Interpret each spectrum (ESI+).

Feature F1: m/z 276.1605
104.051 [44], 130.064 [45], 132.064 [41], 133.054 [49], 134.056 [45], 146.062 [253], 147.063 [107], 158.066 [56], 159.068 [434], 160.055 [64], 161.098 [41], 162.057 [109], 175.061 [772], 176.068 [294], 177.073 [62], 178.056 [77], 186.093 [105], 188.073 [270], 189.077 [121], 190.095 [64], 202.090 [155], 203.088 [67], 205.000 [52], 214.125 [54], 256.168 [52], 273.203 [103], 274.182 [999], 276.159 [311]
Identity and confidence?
Best ion formula, uncertain: C16H22NO3+. A better scan would help confirm this. Much of the strong signal is not assigned to this ion. RT = 4.1 min

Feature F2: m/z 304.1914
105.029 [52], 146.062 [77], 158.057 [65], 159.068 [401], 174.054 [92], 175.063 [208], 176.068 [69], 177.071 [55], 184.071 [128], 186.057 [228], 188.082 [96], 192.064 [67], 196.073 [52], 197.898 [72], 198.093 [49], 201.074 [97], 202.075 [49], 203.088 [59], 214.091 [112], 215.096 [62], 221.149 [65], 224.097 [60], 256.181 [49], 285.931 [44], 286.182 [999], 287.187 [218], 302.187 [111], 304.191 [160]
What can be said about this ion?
Best ion formula, uncertain: C18H26NO3+. (p = 0.59). RT = 4.1 min.
Annotated peaks: 286.182 = C18H24NO2+ loss of H2O; 192.064 = C10H10NO3+; 174.054 = C10H8NO2+

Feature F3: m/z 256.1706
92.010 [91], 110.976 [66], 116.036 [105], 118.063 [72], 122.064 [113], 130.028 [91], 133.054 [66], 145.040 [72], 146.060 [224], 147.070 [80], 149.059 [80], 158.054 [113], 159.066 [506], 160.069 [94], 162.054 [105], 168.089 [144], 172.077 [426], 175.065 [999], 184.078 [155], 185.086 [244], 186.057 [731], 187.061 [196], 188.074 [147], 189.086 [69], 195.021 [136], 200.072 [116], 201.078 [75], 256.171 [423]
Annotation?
Likely calcium adduct ion: CaC13H28O2+. (p = 0.89). RT = 4.1 min

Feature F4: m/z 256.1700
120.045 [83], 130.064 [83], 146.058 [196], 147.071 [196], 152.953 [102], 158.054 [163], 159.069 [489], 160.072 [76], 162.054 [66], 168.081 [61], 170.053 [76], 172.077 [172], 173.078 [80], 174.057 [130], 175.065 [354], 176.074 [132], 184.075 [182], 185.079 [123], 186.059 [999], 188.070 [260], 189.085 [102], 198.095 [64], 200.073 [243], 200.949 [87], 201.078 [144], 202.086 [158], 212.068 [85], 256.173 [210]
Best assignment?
The ion is C17H22NO+. A better scan would help confirm this. Much of the strong signal is not assigned to this ion. RT = 4.1 min

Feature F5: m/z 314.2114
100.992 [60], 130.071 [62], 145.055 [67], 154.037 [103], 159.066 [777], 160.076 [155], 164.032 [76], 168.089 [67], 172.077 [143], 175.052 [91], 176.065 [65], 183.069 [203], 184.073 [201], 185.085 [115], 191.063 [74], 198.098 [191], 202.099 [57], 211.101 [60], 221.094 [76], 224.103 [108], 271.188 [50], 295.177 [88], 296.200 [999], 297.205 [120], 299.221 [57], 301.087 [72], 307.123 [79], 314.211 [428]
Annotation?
Best ion formula, uncertain: C20H28NO2+. (p = 0.80). RT = 4.1 min.
Annotated peaks: 314.211 = C20H28NO2+ precursor; 296.200 = C20H26NO+ loss of H2O; 172.077 = C11H10NO+; 160.076 = C10H10NO+
Chance of each structure for C20H27NO2 [M+H]+: 4-ethyl-1-(6-methoxyquinolin-4-yl)-5-methylhept-6-en-1-ol, C=CC(C)C(CC)CCC(O)c1ccnc2ccc(OC)cc12 0.10; other 0.90

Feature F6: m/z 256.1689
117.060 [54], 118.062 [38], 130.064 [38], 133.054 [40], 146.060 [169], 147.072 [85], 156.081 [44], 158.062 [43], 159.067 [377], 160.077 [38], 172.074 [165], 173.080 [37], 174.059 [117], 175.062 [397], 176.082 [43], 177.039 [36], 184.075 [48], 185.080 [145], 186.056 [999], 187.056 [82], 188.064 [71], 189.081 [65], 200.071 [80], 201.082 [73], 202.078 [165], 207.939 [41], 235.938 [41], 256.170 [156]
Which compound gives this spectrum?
Best ion formula, uncertain: C17H22NO+. A better scan would help confirm this. Much of the strong signal is not assigned to this ion. RT = 4.1 min

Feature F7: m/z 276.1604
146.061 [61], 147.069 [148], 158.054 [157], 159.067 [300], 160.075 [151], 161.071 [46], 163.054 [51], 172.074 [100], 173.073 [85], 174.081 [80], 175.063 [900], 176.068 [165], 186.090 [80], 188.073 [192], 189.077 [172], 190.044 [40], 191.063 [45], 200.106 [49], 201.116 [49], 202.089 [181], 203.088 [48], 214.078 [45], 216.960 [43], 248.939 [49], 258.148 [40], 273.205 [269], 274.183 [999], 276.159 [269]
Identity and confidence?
C16H22NO3+; most likely C16H21NO3 as [M+H]+. No structure assigned. Likely class: Quinolines and derivatives. A better scan would help confirm this. (p = 0.79). RT = 4.2 min.
Annotated peaks: 276.159 = C16H22NO3+ precursor; 258.148 = C16H20NO2+ loss of H2O; 202.089 = C12H12NO2+ loss of C4H10O; 200.106 = C13H14NO+ loss of C3H8O2; 186.090 = C12H12NO+ loss of C4H10O2; 172.074 = C11H10NO+; 163.054 = C13H7+; 160.075 = C10H10NO+; 146.061 = C9H8NO+
Chance of each structure: 2-heptyl-1,3-dihydroxyquinolin-4-one, CCCCCCCc1c(O)c(=O)c2ccccc2n1O as [M+H]+ 0.11; 1-hydroxy-2-(7-hydroxyheptyl)quinolin-1-ium-4-ol, OCCCCCCCc1cc(O)c2ccccc2[n+]1O as [M+H]+ 0.09; 3-hydroxy-2-(7-hydroxyheptyl)-1H-quinolin-4-one, OCCCCCCCc1nc2ccccc2c(O)c1O as [M+H]+ (in silico) 0.09; other 0.71

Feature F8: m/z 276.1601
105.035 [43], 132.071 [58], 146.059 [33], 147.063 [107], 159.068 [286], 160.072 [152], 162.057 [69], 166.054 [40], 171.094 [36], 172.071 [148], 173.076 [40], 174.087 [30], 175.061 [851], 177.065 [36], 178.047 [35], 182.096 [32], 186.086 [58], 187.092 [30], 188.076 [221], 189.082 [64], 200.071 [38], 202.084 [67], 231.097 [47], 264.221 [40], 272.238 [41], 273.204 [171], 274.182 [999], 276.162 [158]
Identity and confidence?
Best ion formula, uncertain: C16H22NO3+. A better scan would help confirm this. Much of the strong signal is not assigned to this ion. RT = 4.2 min

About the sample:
Organism: Pseudomonas aeruginosa
Mass spectrometer: microTOF LC
Strain: PA14
Genotype: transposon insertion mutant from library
Extract: ethyl acetate/methanol
Dataset: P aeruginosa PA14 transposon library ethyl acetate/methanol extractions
Keywords: proteomics
